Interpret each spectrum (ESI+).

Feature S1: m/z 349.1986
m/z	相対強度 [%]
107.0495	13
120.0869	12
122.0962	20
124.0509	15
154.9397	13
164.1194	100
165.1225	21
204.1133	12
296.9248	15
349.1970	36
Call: Fragments with one fitting formula: 122.0962 C8H12N+, 107.0495 C7H7O+. Retention time: 1.2 min.

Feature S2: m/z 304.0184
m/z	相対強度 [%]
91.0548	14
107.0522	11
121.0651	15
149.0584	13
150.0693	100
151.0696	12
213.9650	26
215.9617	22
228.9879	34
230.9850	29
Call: Losses from the precursor: C2H5NO2 to 228.9879. Fragments with one fitting formula: 91.0548 C7H7+. Retention time: 4.2 min.

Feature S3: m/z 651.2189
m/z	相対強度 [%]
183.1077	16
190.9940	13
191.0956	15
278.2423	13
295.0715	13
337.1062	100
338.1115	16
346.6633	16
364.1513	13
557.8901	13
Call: Not annotated. Retention time: 4.4 min.

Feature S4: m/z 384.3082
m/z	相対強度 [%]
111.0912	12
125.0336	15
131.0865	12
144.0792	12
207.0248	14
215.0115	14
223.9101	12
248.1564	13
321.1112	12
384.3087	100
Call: Composition C20H43NNaO4+; not identified further. This ion alone may not settle the call. Retention time: 5.0 min.

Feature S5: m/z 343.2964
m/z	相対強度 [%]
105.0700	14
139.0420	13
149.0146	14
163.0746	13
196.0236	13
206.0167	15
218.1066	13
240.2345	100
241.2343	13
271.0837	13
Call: Best ion formula, uncertain: C19H39N2O3+. Much of the strong signal is not assigned to this ion. Retention time: 5.1 min.

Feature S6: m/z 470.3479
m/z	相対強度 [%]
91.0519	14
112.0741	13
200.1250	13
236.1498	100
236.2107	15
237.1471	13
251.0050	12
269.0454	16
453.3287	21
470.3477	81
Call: Best ion formula, uncertain: C26H48NO6+. Retention time: 5.9 min.

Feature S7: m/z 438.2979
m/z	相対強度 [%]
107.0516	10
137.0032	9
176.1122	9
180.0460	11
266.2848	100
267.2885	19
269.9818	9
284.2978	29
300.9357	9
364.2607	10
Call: Likely the lipid LPE O-16:1 (C21H44NO6P, [M+H]+). Confidence 0.75. Retention time: 6.4 min.
Fragment ions: m/z 266.2848 C18H36N+; m/z 364.2607 C18H39NO4P+ (loss of C3H6O2)

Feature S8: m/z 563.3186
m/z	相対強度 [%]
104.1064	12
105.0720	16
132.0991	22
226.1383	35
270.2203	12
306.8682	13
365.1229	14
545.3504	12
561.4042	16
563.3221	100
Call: Fragments with one fitting formula: 104.1064 C5H14NO+. Retention time: 6.4 min.

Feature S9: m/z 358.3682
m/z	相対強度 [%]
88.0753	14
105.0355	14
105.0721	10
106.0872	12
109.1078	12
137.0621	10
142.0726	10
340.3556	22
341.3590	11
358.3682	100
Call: Best ion formula, uncertain: C22H48NO2+. Retention time: 6.5 min.

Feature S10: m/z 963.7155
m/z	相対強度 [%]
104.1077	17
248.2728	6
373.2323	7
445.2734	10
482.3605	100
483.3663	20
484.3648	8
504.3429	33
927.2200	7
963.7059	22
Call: Best ion formula, uncertain: C48H105N2O12P2+. This ion alone may not settle the call. Confidence 0.65. Retention time: 6.6 min.
Fragment ions: m/z 104.1077 C5H14NO+; m/z 373.2323 C18H33N2O6+; m/z 484.3648 C27H50NO6+; m/z 504.3429 C26H51NO6P+; m/z 963.7059 C48H105N2O12P2+ precursor

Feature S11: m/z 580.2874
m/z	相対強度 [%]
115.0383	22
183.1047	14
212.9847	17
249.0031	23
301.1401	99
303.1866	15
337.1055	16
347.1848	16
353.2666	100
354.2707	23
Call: Fragments with one fitting formula: 115.0383 C5H7O3+. Retention time: 6.7 min.

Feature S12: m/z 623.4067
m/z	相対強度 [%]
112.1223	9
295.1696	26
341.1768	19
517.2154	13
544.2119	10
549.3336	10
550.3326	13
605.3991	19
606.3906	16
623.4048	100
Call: Best ion formula, uncertain: C40H56NaO4+. This scan alone may not settle the call. Retention time: 7.4 min.

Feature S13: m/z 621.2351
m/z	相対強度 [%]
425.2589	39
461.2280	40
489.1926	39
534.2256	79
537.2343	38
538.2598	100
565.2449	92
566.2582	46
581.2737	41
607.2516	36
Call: Losses from the precursor: C5H8O4 to 489.1926. Retention time: 7.8 min.

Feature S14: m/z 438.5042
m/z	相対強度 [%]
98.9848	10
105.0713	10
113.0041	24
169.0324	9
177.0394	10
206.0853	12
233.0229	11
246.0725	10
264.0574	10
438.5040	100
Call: Best ion formula, uncertain: C30H64N+. This scan alone may not settle the call. Retention time: 8.7 min.

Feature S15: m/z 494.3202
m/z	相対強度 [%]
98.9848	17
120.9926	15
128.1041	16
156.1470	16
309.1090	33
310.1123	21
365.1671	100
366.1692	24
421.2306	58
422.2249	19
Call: Unknown. Retention time: 9.6 min.

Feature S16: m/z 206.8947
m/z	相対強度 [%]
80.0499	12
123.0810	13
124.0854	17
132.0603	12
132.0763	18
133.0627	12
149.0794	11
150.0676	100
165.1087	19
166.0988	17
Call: Not annotated. Retention time: 12.2 min.

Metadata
Study organism: Porites
MS platform: maXis
Study design: Metabolomics of coral and algal interface samples, with Porites coral listed as the organism. Blanks and pooled QC runs are included.
Method: maXis QTOF
Dataset: Coral Interface Metabolomics
Tags: Coral
MassIVE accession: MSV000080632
